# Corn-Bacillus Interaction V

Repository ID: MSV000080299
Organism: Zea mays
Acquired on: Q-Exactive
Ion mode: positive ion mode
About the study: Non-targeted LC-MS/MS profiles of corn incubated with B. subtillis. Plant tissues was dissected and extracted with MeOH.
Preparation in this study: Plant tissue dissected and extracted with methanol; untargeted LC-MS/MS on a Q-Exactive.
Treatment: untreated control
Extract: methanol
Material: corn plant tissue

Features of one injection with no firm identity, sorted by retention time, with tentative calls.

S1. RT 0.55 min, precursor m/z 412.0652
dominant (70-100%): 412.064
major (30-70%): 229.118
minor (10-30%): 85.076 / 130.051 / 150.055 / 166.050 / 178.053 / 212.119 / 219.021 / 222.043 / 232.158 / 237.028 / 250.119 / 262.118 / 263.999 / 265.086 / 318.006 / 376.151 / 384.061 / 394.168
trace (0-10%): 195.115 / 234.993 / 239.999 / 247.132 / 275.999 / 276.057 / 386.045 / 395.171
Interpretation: Small ions: 85.076 C4H9N2+. No formula scored well. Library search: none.

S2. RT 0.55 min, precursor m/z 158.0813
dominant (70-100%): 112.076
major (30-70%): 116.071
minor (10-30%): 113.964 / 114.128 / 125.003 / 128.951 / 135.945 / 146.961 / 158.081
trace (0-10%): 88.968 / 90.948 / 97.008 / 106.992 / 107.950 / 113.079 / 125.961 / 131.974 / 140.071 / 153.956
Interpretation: Tentatively N-acetylproline, CC(=O)N1CCCC1C(=O)O or a related isomer (C7H11NO3, [M+H]+).
Peak formulas, by exact mass: 112.076: C6H10NO+ (CH2O2 lost) | 116.071: C5H10NO2+ (C2H2O lost) | 140.071: C7H10NO2+ (H2O lost) | 158.081: C7H12NO3+ precursor
Possible structures for C7H11NO3 [M+H]+ (probability): 0.49 N-acetylproline, CC(=O)N1CCCC1C(=O)O | 0.51 not listed

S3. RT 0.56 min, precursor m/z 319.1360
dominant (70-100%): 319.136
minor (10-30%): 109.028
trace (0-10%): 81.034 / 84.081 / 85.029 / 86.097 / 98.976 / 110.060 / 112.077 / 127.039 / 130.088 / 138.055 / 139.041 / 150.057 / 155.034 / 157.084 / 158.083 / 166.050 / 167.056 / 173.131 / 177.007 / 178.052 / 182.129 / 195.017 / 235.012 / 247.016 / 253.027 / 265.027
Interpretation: Best ion formula, uncertain: C12H24NaO8+.
Peak formulas, by exact mass: 81.034: C5H5O+ | 85.029: C4H5O2+ | 109.028: C6H5O2+ | 127.039: C6H7O3+ | 155.034: C7H7O4+ | 157.084: C6H14NaO3+ | 319.136: C12H24NaO8+ precursor

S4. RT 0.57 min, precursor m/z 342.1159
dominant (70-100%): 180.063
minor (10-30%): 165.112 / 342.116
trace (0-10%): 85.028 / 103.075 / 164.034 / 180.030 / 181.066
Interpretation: C13H21NNaO8+; most likely C13H21NO8 as [M+Na]+. No structure assigned.
Peak formulas, by exact mass: 103.075: C5H11O2+ | 164.034: C8H6NO3+ | 165.112: C7H17O4+ | 180.030: C8H6NO4+ | 180.063: C7H11NNaO3+ | 342.116: C13H21NNaO8+ precursor

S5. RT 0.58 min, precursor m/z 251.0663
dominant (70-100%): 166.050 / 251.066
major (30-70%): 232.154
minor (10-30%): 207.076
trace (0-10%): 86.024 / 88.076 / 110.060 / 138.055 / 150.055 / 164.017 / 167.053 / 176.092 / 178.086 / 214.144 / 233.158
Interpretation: Mass differences fit CO2 to 207.076. Small ions: 86.024 C3H4NO2+. No formula scored well. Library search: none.

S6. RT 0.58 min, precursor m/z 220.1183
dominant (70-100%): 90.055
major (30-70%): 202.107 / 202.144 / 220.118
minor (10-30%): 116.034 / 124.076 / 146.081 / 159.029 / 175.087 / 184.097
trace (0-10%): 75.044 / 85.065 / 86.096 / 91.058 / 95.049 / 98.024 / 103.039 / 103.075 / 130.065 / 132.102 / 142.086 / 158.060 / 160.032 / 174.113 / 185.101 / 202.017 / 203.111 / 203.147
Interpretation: [M+H]+ of C9H17NO5, probably pantothenic acid, CC(C)(CO)C(O)C(=O)NCCC(=O)O.
Peak formulas, by exact mass: 75.044: C3H7O2+ | 85.065: C5H9O+ | 86.096: C5H12N+ | 90.055: C3H8NO2+ | 95.049: C6H7O+ | 98.024: C4H4NO2+ | 103.039: C4H7O3+ | 103.075: C5H11O2+ from *C(O)C(C)(C)CO | 116.034: C4H6NO3+ from *C(=O)NCCC(=O)O | 124.076: C7H10NO+ (C2H8O4 lost) | 142.086: C7H12NO2+ (C2H6O3 lost) | 146.081: C6H12NO3+ from *NC(=O)C(O)C(C)(C)CO | 184.097: C9H14NO3+ (2 H2O lost) | 202.107: C9H16NO4+ (H2O lost) | 220.118: C9H18NO5+ precursor
Possible structures for C9H17NO5 [M+H]+ (probability): 0.83 pantothenic acid, CC(C)(CO)C(O)C(=O)NCCC(=O)O | 0.17 not listed

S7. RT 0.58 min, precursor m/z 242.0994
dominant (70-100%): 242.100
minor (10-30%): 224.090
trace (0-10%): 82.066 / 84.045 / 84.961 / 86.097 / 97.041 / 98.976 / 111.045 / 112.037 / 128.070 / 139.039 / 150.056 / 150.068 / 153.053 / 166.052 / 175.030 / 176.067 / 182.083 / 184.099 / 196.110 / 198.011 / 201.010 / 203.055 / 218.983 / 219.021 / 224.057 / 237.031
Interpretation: Tentatively pantothenic acid, CC(C)(CO)C(O)C(=O)NCCC(=O)O (C9H17NO5, [M+Na]+).
Peak formulas, by exact mass: 82.066: C5H8N+ | 84.045: C4H6NO+ | 86.097: C5H12N+ | 111.045: C6H7O2+ | 112.037: C3H7NNaO2+ | 128.070: C6H10NO2+ | 139.039: C7H7O3+ | 153.053: C6H10NaO3+ (C3H7NO2 lost) | 224.090: C9H15NNaO4+ (H2O lost) | 242.100: C9H17NNaO5+ precursor
Possible structures for C9H17NO5 [M+Na]+ (probability): 0.58 pantothenic acid, CC(C)(CO)C(O)C(=O)NCCC(=O)O | 0.42 not listed

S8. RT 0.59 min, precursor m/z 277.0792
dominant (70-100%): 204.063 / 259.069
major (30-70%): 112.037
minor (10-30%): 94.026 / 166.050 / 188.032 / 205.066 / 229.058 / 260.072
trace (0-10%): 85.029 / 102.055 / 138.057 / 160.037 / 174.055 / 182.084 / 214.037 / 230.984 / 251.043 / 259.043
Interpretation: Mass differences fit H2O to 259.069. Small ions: 85.029 C4H5O2+. Ranked ion formulas (unconfirmed): C11H14N2NaO5+ (score 0.10, explains 73%); C11H12F3N2O3+ (score 0.10, explains 76%). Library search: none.

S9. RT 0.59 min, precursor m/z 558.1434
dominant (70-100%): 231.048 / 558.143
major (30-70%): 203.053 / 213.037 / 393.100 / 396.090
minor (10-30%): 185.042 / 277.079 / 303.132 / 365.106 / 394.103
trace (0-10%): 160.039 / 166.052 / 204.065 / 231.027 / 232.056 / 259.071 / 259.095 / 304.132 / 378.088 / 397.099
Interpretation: C21H29NNaO15+; most likely C21H29NO15 as [M+Na]+. No structure assigned.
Peak formulas, by exact mass: 160.039: C9H6NO2+ | 185.042: C6H10NaO5+ | 203.053: C6H12NaO6+ | 204.065: C11H10NO3+ | 213.037: C7H10NaO6+ | 231.027: C10H8NaO5+ | 231.048: C7H12NaO7+ | 277.079: C10H15NO8+• | 303.132: C13H21NO7+• | 378.088: C10H20NO14+ | 396.090: C15H19NNaO10+ | 397.099: C14H21O13+ | 558.143: C21H29NNaO15+ precursor

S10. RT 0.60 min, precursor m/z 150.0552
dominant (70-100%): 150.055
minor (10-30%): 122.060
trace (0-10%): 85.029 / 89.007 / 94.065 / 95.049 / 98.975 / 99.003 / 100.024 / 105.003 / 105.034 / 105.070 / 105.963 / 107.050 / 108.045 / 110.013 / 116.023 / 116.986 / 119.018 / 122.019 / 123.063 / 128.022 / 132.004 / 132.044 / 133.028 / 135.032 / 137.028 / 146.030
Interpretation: Best ion formula, uncertain: C8H8NO2+. May be an in-source fragment.
Peak formulas, by exact mass: 85.029: C4H5O2+ (C4H3N lost) | 94.065: C6H8N+ (C2O2 lost) | 95.049: C6H7O+ (C2HNO lost) | 108.045: C6H6NO+ (C2H2O lost) | 122.060: C7H8NO+ (CO lost) | 132.044: C8H6NO+ (H2O lost) | 133.028: C8H5O2+ (NH3 lost) | 150.055: C8H8NO2+ precursor

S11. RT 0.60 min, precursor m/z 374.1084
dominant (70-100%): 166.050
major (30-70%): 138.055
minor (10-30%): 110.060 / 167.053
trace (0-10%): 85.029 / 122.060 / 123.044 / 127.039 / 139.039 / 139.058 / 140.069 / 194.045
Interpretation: Likely DIMBOA + O-Hex, COc1ccc2c(c1)OC(OC1OC(CO)C(O)C(O)C1O)C(=O)N2O or a close isomer (C15H19NO10, [M+H]+).
Peak formulas, by exact mass: 110.060: C6H8NO+ | 122.060: C7H8NO+ | 123.044: C7H7O2+ | 127.039: C6H7O3+ | 138.055: C7H8NO2+ | 139.039: C7H7O3+ | 166.050: C8H8NO3+ | 194.045: C9H8NO4+
Possible structures for C15H19NO10 [M+H]+ (probability): 0.72 DIMBOA + O-Hex, COc1ccc2c(c1)OC(OC1OC(CO)C(O)C(O)C1O)C(=O)N2O | 0.07 COc1ccc2c(c1)ON(O)C(=O)C2OC1OC(CO)C(O)C(O)C1O | 0.21 not listed

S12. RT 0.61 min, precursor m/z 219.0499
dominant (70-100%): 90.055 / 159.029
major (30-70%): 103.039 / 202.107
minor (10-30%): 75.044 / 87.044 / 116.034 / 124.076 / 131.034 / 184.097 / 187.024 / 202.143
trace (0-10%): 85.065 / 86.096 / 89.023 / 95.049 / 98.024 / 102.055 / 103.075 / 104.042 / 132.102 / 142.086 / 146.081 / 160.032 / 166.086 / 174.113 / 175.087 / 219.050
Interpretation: C8H11O7+; most likely C8H10O7 as [M+H]+. No structure assigned. A better scan would help confirm this.
Peak formulas, by exact mass: 75.044: C3H7O2+ | 85.065: C5H9O+ | 87.044: C4H7O2+ | 89.023: C3H5O3+ | 95.049: C6H7O+ | 103.039: C4H7O3+ | 103.075: C5H11O2+ | 131.034: C5H7O4+ (C3H4O3 lost) | 159.029: C6H7O5+ (C2H4O2 lost) | 187.024: C7H7O6+ (CH4O lost) | 219.050: C8H11O7+ precursor

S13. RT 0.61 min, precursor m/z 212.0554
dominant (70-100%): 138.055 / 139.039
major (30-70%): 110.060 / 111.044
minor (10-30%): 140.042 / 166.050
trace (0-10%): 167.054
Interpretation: [M+H]+ of C9H9NO5, probably DIMBOA, COc1ccc2c(c1)OC(O)C(=O)N2O.
Peak formulas, by exact mass: 110.060: C6H8NO+ | 111.044: C6H7O2+ | 138.055: C7H8NO2+ (C2H2O3 lost) | 139.039: C7H7O3+ (C2H3NO2 lost) | 166.050: C8H8NO3+ (CH2O2 lost)
Possible structures for C9H9NO5 [M+H]+ (probability): 0.74 DIMBOA, COc1ccc2c(c1)OC(O)C(=O)N2O | 0.03 2,5-dihydroxy-7-methoxy-4H-1,4-benzoxazin-3-one, COc1cc(O)c2c(c1)OC(O)C(=O)N2 | 0.23 not listed

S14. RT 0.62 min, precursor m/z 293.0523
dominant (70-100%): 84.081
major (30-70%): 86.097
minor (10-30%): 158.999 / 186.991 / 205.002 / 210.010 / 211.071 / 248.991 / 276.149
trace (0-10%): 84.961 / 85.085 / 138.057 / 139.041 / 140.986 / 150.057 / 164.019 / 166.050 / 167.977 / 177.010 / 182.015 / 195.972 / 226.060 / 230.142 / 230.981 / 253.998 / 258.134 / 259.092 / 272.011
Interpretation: Small ions: 86.097 C5H12N+, 84.081 C5H10N+. Commonly read as 86.097 (leucine or isoleucine immonium), 84.081 (lysine or pipecolate immonium), though other structures fit. No formula scored well. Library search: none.

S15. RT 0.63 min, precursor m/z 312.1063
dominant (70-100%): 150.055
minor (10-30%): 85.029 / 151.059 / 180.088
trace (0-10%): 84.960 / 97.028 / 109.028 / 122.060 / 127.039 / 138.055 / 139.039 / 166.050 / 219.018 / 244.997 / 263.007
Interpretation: Best ion formula, uncertain: C14H18NO7+.
Peak formulas, by exact mass: 85.029: C4H5O2+ | 97.028: C5H5O2+ | 122.060: C7H8NO+ | 127.039: C6H7O3+ | 138.055: C7H8NO2+ | 139.039: C7H7O3+ | 150.055: C8H8NO2+ | 166.050: C8H8NO3+
